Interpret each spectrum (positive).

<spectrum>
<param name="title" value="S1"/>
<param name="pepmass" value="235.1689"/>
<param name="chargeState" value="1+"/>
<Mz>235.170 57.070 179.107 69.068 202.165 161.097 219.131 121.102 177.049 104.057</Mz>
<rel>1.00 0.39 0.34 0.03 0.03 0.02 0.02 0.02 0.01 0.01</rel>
<assignment>"C15H23O2+ (precursor)" "C4H9+" "C11H15O2+ loss of C4H8" "" "" "C11H13O+ loss of C4H10O" "" "C9H13+" "" ""</assignment>
</spectrum>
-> Likely 3,5-Ditert-butyl-4-hydroxybenzaldehyde, CC(C)(C)c1cc(C=O)cc(C(C)(C)C)c1O (C15H22O2, [M+H]+). Estimated probability 0.87. Retention time: 15.3 min.
Structure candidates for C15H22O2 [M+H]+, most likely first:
3,5-Ditert-butyl-4-hydroxybenzaldehyde, CC(C)(C)c1cc(C=O)cc(C(C)(C)C)c1O (0.87)
3,5-Di-tert-butylsalicylaldehyde, CC(C)(C)c1cc(C=O)c(O)c(C(C)(C)C)c1 (0.06)
other (0.07)

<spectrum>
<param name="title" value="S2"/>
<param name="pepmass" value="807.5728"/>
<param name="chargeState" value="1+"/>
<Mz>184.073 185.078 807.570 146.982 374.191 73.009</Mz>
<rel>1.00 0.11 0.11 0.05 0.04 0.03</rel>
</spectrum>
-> A weak lead: PC 38:6, C46H80NO8P, [M+H]+. What was isolated is the M+1 isotope of that ion. Estimated probability 0.53. Retention time: 15.7 min.

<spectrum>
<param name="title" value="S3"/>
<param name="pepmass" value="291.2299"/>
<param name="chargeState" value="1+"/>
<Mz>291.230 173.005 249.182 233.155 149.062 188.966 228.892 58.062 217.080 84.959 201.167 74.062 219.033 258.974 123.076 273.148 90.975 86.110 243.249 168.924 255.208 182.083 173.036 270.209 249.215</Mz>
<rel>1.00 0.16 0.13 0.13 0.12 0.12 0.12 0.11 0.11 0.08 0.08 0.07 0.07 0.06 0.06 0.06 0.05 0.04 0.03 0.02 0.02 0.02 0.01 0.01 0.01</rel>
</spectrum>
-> Best ion formula, uncertain: C17H32NaO2+. This ion alone may not settle the call. Retention time: 15.7 min.

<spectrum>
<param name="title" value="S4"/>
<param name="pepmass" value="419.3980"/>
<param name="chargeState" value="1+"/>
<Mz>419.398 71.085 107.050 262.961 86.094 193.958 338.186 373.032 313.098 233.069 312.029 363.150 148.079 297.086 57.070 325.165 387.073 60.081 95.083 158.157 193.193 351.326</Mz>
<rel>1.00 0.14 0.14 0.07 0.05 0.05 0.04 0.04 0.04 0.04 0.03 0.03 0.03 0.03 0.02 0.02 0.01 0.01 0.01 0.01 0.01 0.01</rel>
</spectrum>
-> Unknown. Retention time: 15.9 min.

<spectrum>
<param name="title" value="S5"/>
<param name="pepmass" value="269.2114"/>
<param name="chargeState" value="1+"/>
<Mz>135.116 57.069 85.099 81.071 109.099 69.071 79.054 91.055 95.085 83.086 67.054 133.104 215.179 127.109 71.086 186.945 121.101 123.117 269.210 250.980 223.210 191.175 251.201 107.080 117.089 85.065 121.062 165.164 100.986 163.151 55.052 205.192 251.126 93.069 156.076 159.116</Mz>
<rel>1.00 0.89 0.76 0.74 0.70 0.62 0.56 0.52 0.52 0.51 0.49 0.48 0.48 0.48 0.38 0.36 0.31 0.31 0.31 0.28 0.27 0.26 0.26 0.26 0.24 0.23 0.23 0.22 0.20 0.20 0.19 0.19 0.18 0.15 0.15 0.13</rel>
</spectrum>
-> The ion is C16H29O3+. Retention time: 15.8 min.

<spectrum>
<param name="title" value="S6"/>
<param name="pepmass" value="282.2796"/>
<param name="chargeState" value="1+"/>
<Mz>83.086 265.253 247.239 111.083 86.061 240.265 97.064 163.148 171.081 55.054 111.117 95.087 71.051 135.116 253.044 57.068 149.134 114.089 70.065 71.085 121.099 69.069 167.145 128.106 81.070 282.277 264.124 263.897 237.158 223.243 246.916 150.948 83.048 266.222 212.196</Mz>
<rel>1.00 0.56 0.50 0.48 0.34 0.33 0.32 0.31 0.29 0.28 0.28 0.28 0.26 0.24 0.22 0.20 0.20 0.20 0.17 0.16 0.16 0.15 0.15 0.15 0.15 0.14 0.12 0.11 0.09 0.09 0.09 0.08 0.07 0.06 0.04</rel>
<assignment>"C6H11+" "C18H33O+ loss of NH3" "" "" "C4H8NO+" "" "C6H9O+" "" "" "C4H7+" "C8H15+" "C7H11+" "" "C10H15+" "" "" "C11H17+" "" "C4H8N+" "C5H11+" "" "C5H9+" "" "C7H14NO+" "C6H9+" "C18H36NO+ (precursor)" "" "" "" "C16H31+ loss of C2H5NO" "" "" "C5H7O+" "" ""</assignment>
</spectrum>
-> Ion C18H36NO+, likely [M+H]+ of C18H35NO; structure open. Estimated probability 0.78. Retention time: 15.7 min.

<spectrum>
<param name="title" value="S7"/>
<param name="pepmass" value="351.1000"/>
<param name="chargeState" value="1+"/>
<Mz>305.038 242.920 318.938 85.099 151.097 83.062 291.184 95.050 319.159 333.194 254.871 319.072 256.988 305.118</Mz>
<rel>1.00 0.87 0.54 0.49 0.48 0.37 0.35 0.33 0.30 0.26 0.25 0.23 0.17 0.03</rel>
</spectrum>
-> Losses from the precursor: CH4O to 319.072. Retention time: 15.7 min.

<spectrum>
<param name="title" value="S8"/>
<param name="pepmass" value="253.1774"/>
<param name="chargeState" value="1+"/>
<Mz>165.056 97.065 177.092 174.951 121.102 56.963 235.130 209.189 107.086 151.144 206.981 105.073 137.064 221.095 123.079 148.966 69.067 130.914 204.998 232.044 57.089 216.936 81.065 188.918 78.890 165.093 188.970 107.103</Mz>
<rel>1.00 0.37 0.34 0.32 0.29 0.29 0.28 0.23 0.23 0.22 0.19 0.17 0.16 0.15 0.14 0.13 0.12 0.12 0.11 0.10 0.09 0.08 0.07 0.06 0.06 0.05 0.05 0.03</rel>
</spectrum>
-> Not annotated. Retention time: 15.3 min.

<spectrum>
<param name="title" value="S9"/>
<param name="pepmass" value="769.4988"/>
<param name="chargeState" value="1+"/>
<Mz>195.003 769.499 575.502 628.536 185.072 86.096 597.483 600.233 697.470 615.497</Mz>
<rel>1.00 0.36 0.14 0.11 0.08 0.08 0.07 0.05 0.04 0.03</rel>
<assignment>"C3H9NaO6P+" "C40H75NaO10P+ (precursor)" "" "" "" "" "" "" "" ""</assignment>
</spectrum>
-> Ion C40H75NaO10P+, likely [M+Na]+ of C40H75O10P; structure open. Class: Glycerophospholipids. Estimated probability 0.75. Retention time: 15.7 min.

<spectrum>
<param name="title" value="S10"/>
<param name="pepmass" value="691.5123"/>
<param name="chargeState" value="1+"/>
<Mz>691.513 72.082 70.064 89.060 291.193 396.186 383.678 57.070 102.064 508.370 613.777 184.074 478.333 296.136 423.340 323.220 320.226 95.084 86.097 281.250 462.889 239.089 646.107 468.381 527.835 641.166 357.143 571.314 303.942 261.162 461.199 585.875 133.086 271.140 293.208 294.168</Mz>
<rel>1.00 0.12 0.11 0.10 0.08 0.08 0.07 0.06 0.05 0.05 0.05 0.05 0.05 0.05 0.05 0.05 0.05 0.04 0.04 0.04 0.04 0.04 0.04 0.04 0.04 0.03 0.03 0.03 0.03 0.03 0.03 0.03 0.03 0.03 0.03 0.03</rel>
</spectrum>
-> No confident match or formula. Retention time: 15.3 min.

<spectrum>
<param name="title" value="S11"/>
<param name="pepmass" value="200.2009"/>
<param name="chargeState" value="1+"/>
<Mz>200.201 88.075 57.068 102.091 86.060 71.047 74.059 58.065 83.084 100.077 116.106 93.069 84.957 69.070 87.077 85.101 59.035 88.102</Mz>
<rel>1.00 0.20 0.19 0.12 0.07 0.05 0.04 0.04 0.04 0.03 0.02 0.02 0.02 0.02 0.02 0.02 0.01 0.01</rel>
<assignment>"C12H26NO+ (precursor)" "C4H10NO+" "" "C5H12NO+ loss of C7H14" "C4H8NO+" "" "C3H8NO+" "C3H8N+" "" "C5H10NO+" "C6H14NO+ loss of C6H12" "C7H9+" "" "C5H9+" "" "C6H13+" "" ""</assignment>
</spectrum>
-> Likely Dodecanamide, CCCCCCCCCCCC(N)=O or a close isomer (C12H25NO, [M+H]+). Class: Fatty Acyls. Estimated probability 0.74. Retention time: 15.9 min.
Structure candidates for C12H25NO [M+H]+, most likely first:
Dodecanamide, CCCCCCCCCCCC(N)=O (0.74)
other (0.26)

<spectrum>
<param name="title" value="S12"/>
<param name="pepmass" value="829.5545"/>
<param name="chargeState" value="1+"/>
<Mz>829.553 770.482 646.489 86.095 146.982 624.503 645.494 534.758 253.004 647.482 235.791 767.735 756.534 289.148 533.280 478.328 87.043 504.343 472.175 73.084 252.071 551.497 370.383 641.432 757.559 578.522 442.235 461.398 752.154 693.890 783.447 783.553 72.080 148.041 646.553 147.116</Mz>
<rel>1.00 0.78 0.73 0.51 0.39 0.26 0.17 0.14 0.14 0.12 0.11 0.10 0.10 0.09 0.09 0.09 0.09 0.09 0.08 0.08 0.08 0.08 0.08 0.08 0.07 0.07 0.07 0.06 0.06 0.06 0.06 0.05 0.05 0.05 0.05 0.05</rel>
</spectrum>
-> A weak lead: PC 38:6, C46H80NO8P, [M+Na]+. What was isolated is the M+1 isotope of that ion. Estimated probability 0.52. Retention time: 15.9 min.

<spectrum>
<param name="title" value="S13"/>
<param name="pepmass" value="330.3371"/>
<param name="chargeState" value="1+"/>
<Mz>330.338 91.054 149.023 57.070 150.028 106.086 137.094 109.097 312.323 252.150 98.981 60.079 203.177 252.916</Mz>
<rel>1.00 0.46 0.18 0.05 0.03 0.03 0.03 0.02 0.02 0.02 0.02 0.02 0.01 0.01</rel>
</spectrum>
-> Best ion formula, uncertain: C20H44NO2+. A better scan would help confirm this. Retention time: 15.7 min.

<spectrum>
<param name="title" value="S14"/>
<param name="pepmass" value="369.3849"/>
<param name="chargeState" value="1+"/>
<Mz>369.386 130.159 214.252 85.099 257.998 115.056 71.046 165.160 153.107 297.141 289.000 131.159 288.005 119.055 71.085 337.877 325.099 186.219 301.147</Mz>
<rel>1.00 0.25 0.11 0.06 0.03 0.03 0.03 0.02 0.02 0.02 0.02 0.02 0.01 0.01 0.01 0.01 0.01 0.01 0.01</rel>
<assignment>"C23H49N2O+ (precursor)" "C8H20N+" "C14H32N+" "" "" "" "" "" "" "" "" "" "" "" "C5H11+" "" "" "" ""</assignment>
</spectrum>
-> Best ion formula, uncertain: C23H49N2O+. Estimated probability 0.89. Retention time: 15.9 min.

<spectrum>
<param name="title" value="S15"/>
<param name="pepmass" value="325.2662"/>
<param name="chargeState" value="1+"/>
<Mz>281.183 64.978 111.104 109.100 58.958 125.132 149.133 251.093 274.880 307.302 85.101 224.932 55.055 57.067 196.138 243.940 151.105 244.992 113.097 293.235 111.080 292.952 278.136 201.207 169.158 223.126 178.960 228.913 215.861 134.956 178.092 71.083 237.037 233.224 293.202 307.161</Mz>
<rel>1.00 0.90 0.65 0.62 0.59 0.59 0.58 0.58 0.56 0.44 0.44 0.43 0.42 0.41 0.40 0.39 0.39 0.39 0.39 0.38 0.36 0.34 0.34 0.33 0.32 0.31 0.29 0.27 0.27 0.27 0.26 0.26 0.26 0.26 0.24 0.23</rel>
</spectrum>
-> Unknown. Retention time: 15.9 min.

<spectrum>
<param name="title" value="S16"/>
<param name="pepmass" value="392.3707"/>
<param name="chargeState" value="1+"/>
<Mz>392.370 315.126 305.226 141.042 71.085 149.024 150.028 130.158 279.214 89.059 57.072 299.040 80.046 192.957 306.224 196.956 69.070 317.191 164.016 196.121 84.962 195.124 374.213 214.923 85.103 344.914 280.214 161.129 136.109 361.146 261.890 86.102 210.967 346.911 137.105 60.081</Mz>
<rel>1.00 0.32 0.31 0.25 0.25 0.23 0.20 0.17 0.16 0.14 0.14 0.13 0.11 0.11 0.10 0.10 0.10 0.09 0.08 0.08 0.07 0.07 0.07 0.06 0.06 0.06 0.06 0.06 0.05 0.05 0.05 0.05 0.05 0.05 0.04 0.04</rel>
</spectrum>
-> No confident match or formula. Retention time: 15.4 min.

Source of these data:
Instrument: 6545 Q-TOF LC/MS
Run type: blank
Project: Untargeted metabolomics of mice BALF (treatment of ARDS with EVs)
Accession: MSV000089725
